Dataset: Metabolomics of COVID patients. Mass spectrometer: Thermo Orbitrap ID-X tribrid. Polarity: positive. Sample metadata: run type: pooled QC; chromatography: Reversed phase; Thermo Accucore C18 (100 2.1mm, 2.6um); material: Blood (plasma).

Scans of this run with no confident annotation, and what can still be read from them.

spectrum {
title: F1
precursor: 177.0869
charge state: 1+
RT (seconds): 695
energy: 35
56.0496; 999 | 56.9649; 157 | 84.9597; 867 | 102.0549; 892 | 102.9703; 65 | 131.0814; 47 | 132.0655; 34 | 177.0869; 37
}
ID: Likely Ethylenediaminediacetic acid, O=C(O)CNCCNCC(=O)O (C6H12N2O4, [M+H]+). Likely class: Carboxylic acids and derivatives.
Peak assignments: 56.0496 C3H6N+ loss of C3H7NO4; 102.0549 C4H8NO2+ (*CCNCC(=O)O); 131.0814 C5H11N2O2+ loss of CH2O2; 177.0869 C6H13N2O4+ (precursor)
Possible structures for C6H12N2O4 [M+H]+ (probability): 0.73 Ethylenediaminediacetic acid, O=C(O)CNCCNCC(=O)O; 0.07 2-amino-4-(2-aminoacetyl)oxybutanoic acid, NCC(=O)OCCC(N)C(=O)O; 0.20 other

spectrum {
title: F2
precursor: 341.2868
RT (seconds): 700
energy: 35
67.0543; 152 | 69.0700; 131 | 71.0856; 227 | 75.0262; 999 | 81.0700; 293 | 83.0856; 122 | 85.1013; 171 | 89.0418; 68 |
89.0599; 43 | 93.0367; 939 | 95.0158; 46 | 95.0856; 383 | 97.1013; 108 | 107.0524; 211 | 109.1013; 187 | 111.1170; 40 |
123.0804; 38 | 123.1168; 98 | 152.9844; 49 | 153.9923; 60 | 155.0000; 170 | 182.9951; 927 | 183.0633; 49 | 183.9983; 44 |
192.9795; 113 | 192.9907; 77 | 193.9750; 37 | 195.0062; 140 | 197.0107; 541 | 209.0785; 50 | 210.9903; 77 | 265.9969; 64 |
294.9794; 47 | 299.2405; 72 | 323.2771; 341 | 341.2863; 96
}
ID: Precursor loses H2O to 323.2771. Low-mass fragments fit 123.1168 C9H15+, 109.1013 C8H13+, 97.1013 C7H13+, 95.0856 C7H11+, 85.1013 C6H13+, 83.0856 C6H11+, 81.0700 C6H9+, 71.0856 C5H11+, 69.0700 C5H9+, 67.0543 C5H7+. The spectrum may be mixed.

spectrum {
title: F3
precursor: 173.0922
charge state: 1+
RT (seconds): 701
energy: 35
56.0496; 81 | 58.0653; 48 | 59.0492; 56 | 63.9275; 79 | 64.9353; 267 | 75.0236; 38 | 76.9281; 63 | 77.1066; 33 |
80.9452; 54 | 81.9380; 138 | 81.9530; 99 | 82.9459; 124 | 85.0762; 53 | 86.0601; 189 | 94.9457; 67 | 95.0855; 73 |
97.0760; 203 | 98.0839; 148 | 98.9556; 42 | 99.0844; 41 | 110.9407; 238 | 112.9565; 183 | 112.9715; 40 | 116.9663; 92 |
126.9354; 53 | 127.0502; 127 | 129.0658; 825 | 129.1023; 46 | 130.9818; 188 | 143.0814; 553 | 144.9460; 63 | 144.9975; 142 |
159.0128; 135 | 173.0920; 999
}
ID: The ion is C7H13N2O3+. This scan alone may not settle the call.
Peak assignments: 56.0496 C3H6N+ loss of C4H7NO3; 58.0653 C3H8N+ loss of C4H5NO3; 59.0492 C3H7O+ loss of C4H6N2O2; 85.0762 C4H9N2+ loss of C3H4O3; 86.0601 C4H8NO+ loss of C3H5NO2; 97.0760 C5H9N2+ loss of C2H4O3; 127.0502 C5H7N2O2+ loss of C2H6O; 129.0658 C5H9N2O2+ loss of C2H4O; 129.1023 C6H13N2O+ loss of CO2; 143.0814 C6H11N2O2+ loss of CH2O; 173.0920 C7H13N2O3+ (precursor)

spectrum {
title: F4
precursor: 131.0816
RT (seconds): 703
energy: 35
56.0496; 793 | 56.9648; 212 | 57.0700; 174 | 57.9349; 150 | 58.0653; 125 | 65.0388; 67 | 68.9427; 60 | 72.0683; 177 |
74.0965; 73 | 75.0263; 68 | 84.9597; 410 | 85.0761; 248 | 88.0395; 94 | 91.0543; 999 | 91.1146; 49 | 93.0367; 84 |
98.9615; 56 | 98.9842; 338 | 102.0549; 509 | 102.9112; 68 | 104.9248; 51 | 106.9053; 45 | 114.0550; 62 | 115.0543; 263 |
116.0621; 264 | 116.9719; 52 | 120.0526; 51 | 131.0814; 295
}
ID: Likely formula C5H10N2O2 ([M+H]+, ion C5H11N2O2+).

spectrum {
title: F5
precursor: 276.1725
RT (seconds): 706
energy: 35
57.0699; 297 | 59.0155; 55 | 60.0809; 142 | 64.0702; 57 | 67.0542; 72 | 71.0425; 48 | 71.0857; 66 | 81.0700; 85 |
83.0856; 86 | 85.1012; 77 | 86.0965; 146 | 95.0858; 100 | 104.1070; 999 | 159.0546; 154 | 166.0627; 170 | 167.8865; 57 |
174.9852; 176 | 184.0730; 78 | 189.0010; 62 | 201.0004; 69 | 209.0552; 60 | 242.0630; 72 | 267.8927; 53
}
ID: Low-mass fragments fit 104.1070 C5H14NO+, 95.0858 C7H11+, 86.0965 C5H12N+, 85.1012 C6H13+, 83.0856 C6H11+, 81.0700 C6H9+, 71.0857 C5H11+, 67.0542 C5H7+, 60.0809 C3H10N+, 57.0699 C4H9+. The spectrum may be mixed.

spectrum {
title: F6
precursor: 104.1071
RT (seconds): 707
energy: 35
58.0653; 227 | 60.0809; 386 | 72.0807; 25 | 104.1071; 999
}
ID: Likely Choline, C[N+](C)(C)CCO (C5H14NO, [M]+). Likely class: Organonitrogen compounds.
Peak assignments: 58.0653 C3H8N+ dimethyliminium; 60.0809 C3H10N+ protonated trimethylamine; 72.0807 C4H10N+ loss of CH4O; 104.1071 C5H14NO+ (precursor)
Possible structures for C5H14NO [M]+ (probability): 0.75 Choline, C[N+](C)(C)CCO; 0.25 other

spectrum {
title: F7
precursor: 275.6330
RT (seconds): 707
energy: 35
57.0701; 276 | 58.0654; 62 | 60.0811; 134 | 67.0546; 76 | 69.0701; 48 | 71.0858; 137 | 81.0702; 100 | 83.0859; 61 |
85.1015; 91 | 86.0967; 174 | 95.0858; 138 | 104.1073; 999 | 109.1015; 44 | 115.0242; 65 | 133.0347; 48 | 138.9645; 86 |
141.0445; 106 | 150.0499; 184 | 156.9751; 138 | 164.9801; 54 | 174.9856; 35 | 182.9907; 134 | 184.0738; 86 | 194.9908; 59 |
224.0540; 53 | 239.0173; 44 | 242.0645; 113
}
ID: Low-mass fragments fit 71.0858 C5H11+, 67.0546 C5H7+, 60.0811 C3H10N+, 58.0654 C3H8N+, 57.0701 C4H9+. The spectrum may be mixed.

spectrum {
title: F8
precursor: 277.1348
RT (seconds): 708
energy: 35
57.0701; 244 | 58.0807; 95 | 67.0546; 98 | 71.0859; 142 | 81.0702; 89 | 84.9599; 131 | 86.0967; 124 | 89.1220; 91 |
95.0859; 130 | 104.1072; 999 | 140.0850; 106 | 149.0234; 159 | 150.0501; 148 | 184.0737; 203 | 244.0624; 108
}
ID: Low-mass fragments fit 104.1072 C5H14NO+, 95.0859 C7H11+, 86.0967 C5H12N+, 81.0702 C6H9+, 71.0859 C5H11+, 67.0546 C5H7+, 57.0701 C4H9+. The spectrum may be mixed.

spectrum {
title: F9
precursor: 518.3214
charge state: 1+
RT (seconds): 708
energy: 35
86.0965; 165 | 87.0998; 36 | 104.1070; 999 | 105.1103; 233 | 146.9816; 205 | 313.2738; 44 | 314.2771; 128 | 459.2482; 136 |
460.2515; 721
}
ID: Probably LPC 16:0, C24H50NO7P, as [M+Na]+.
Peak assignments: 86.0965 C5H12N+; 104.1070 C5H14NO+; 146.9816 C2H5NaO4P+; 313.2738 C19H37O3+; 459.2482 C21H41NaO7P+ loss of C3H9N

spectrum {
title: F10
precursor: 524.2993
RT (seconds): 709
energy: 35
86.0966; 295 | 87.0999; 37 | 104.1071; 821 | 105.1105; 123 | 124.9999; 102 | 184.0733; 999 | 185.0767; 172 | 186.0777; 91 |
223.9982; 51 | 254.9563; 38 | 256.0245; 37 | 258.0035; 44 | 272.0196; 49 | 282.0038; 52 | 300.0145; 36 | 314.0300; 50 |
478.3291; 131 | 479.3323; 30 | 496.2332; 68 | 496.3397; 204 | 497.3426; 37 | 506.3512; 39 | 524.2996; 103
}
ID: Tentatively the lipid PC 16:1;O (C24H46NO9P, [M+H]+). The spectrum may be mixed.
Peak assignments: 86.0966 C5H12N+; 104.1071 C5H14NO+; 124.9999 C2H6O4P+; 184.0733 C5H15NO4P+; 524.2996 C24H47NO9P+ (precursor)

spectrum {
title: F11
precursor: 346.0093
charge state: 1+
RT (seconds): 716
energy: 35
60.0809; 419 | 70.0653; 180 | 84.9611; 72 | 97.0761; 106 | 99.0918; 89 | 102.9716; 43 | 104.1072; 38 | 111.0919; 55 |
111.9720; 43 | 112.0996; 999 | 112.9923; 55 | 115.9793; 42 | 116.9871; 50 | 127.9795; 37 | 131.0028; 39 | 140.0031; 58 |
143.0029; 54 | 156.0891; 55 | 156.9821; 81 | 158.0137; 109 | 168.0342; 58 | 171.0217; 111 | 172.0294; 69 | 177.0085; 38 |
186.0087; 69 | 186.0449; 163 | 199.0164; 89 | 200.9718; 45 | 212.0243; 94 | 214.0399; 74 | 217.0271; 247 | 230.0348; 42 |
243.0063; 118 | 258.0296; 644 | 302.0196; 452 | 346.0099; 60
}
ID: Probably not a sample metabolite as such: iron adduct ion, FeC10H14N2O8+.

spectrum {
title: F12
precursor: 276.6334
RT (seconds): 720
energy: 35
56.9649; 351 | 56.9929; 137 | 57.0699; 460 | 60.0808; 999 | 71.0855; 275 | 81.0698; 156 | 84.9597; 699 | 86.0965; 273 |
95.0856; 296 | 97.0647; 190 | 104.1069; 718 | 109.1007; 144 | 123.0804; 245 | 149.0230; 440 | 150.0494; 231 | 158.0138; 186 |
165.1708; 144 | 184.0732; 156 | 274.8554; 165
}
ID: Low-mass fragments fit 71.0855 C5H11+, 60.0808 C3H10N+, 57.0699 C4H9+. The spectrum may be mixed.

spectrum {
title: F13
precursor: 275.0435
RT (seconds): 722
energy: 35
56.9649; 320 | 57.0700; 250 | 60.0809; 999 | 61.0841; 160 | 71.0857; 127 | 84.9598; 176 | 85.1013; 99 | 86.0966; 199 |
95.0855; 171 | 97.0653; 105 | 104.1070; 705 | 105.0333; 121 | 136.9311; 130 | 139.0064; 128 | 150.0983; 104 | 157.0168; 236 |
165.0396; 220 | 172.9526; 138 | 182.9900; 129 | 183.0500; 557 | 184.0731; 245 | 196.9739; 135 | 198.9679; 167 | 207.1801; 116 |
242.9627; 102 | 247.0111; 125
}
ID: Low-mass fragments fit 105.0333 C7H5O+, 97.0653 C6H9O+, 95.0855 C7H11+, 71.0857 C5H11+, 60.0809 C3H10N+, 57.0700 C4H9+. The spectrum may be mixed.

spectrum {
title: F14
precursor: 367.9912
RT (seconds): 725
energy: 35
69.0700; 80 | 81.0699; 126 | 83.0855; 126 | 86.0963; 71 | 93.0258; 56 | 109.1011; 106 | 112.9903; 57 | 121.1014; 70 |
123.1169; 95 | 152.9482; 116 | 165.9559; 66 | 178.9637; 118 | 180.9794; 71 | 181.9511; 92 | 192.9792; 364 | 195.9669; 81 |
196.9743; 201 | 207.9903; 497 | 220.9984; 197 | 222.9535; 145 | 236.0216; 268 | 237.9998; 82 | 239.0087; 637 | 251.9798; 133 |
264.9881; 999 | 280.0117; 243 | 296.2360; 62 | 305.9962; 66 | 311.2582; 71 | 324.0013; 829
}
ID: Probably not a sample metabolite as such: iron adduct ion, FeC9H14NO11+.

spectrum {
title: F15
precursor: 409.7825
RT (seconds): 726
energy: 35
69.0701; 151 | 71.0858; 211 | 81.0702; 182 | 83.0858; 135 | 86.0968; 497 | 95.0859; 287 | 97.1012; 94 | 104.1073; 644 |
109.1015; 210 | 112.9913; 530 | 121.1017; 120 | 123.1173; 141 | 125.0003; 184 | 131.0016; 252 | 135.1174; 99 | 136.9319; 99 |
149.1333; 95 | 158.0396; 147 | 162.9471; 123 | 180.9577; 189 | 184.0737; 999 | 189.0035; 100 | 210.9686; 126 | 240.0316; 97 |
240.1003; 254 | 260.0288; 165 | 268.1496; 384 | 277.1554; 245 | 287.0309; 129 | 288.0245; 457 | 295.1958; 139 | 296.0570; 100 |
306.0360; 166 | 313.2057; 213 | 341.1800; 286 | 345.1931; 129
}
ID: Low-mass fragments fit 135.1174 C10H15+, 123.1173 C9H15+, 121.1017 C9H13+, 109.1015 C8H13+, 104.1073 C5H14NO+, 97.1012 C7H13+, 95.0859 C7H11+, 86.0968 C5H12N+, 83.0858 C6H11+, 81.0702 C6H9+, 71.0858 C5H11+, 69.0701 C5H9+. The spectrum may be mixed.
